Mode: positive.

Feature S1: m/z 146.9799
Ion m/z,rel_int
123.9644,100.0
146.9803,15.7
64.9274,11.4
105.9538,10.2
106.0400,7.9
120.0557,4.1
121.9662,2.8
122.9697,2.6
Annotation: Likely magnesium adduct ion: MgC2H4N2O2Cl+. Estimated probability 0.69. Elutes at 11.4 min.

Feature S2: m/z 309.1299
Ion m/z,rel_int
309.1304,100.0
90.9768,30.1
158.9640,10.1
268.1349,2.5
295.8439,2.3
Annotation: Likely siloxane background ion. A better scan would help confirm this. Estimated probability 0.93. Elutes at 11.4 min.

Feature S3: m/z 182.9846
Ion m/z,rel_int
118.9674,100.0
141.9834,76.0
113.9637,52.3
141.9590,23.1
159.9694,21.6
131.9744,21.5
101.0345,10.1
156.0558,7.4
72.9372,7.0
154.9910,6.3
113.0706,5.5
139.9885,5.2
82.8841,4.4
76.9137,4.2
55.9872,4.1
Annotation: Likely inorganic or metal-containing ion. Estimated probability 0.80. Elutes at 11.3 min.

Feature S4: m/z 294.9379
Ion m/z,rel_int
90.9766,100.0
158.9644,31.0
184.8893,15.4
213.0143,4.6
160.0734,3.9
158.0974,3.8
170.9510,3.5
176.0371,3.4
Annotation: Likely inorganic or metal-containing ion. Estimated probability 0.80. Elutes at 11.5 min.

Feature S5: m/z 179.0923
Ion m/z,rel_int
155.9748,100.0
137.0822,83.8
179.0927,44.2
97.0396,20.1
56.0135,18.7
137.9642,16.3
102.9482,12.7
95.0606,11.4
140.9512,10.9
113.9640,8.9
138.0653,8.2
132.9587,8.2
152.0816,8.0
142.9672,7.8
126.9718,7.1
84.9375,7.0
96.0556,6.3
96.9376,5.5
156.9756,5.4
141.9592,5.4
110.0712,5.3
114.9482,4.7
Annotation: Ion formula probably C8H11N4O+. A better scan would help confirm this. Elutes at 11.4 min.

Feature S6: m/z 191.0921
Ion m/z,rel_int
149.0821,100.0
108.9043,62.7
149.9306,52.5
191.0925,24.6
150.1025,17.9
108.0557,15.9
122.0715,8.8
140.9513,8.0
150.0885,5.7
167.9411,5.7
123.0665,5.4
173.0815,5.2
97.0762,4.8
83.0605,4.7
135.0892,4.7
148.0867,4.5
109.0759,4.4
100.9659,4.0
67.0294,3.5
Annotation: The ion is C9H11N4O+. Elutes at 11.4 min.

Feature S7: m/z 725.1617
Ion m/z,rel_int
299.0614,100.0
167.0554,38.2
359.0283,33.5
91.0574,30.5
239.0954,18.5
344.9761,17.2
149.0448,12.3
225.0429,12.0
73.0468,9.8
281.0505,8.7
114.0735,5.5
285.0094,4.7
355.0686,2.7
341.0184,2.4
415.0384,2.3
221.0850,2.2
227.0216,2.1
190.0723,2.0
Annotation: Likely siloxane background ion. Estimated probability 0.95. Elutes at 11.3 min.

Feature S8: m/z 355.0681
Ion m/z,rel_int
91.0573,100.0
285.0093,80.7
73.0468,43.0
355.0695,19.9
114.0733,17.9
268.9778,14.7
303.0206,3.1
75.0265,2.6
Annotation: Likely siloxane background ion. Estimated probability 0.95. Elutes at 11.3 min.

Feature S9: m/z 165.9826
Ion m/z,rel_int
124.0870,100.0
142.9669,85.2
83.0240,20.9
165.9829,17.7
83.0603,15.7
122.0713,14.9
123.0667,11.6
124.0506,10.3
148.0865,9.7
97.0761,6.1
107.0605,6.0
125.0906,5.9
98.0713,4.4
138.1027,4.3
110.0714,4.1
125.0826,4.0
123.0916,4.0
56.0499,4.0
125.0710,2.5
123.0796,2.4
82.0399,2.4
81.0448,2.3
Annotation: Unassigned. Elutes at 11.4 min.

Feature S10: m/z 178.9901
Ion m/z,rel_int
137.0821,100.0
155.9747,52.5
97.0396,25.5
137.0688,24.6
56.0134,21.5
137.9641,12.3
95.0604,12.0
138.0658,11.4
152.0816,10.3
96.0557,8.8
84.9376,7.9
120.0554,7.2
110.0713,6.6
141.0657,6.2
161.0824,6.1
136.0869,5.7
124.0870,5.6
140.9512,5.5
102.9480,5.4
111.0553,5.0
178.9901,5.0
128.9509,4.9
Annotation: No confident match or formula. Elutes at 11.3 min.

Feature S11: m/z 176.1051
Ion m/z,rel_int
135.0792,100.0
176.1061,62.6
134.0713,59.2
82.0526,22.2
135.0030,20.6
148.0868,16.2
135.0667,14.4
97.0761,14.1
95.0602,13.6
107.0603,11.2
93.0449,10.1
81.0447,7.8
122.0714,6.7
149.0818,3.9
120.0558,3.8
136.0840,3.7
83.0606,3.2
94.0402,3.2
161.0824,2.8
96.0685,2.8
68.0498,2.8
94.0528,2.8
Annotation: Low-mass fragments fit 148.0868 C8H10N3+, 135.0667 C6H7N4+, 134.0713 C7H8N3+, 122.0714 C6H8N3+, 107.0603 C6H7N2+, 97.0761 C5H9N2+. Elutes at 11.5 min.

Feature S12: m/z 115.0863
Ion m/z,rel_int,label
115.0866,100.0,C5H11N2O+ (precursor)
58.0654,20.9,C3H8N+ (C2H3NO lost)
87.0917,13.6,C4H11N2+ (CO lost)
56.0498,2.7,C3H6N+ (C2H5NO lost)
Annotation: [M+H]+ of C5H10N2O; best candidate, uncertain: 1,3-Dimethyl-2-imidazolidinone, CN1CCN(C)C1=O. Estimated probability 0.68. Elutes at 11.4 min.
Candidates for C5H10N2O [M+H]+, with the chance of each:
1,3-Dimethyl-2-imidazolidinone, CN1CCN(C)C1=O (0.68)
1-methylpiperazin-2-one, CN1CCNCC1=O (0.07)
not listed (0.25)

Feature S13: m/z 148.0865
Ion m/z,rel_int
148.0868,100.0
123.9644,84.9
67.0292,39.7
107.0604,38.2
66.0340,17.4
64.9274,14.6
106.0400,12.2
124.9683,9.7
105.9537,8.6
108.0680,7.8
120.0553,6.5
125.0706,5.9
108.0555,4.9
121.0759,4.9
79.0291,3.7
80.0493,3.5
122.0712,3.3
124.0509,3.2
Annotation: Ion formula probably C8H10N3+. Elutes at 11.6 min.

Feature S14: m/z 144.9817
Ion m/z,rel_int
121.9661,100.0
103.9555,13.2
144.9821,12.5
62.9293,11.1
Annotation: Likely inorganic or metal-containing ion. Estimated probability 0.80. Elutes at 11.4 min.

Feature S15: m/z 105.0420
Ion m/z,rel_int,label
64.0160,100.0,C2H3NNa+ (C2H3N lost)
64.0186,37.1,C4H2N+ (H4NNa lost)
105.0448,34.4,
55.0182,23.0,
78.0339,6.3,
79.0291,5.6,
63.0233,4.3,
Annotation: Ion formula probably C4H6N2Na+. A better scan would help confirm this. Estimated probability 0.88. Elutes at 11.3 min.

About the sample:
Instrument: Q Exactive
Sample metadata: run type: blank; method: LC-MS/MS, Q Exactive, DDA
Title: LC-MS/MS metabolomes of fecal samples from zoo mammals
